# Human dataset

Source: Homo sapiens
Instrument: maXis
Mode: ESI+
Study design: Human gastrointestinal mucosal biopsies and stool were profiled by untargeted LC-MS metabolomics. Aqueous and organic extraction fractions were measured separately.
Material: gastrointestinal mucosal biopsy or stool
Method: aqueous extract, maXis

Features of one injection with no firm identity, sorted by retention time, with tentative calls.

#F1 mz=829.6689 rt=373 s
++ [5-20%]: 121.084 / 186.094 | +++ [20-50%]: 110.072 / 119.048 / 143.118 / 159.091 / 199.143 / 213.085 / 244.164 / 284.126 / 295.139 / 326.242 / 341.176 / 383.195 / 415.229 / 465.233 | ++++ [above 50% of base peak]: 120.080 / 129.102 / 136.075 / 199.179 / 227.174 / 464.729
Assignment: Fragments with one fitting formula: 159.091 C10H11N2+. Often a marker: 159.091 (tryptophan immonium); isomers are possible. Formula: undetermined. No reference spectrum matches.

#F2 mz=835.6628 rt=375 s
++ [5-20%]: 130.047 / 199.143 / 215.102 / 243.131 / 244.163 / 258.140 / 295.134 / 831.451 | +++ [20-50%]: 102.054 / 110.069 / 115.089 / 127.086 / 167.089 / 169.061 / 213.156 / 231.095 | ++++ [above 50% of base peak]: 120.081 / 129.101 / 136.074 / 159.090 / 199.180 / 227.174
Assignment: Fragments with one fitting formula: 102.054 C4H8NO2+. Formula: undetermined. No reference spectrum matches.

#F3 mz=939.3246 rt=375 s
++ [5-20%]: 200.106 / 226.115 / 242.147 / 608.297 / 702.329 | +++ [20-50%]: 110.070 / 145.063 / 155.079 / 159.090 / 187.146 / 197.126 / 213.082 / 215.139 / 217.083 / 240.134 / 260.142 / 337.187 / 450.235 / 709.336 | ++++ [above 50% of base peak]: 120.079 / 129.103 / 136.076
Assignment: Fragments with one fitting formula: 136.076 C8H10NO+, 110.070 C5H8N3+. Often a marker: 136.076 (tyrosine immonium), 110.070 (histidine immonium); isomers are possible. Formula: undetermined. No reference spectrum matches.
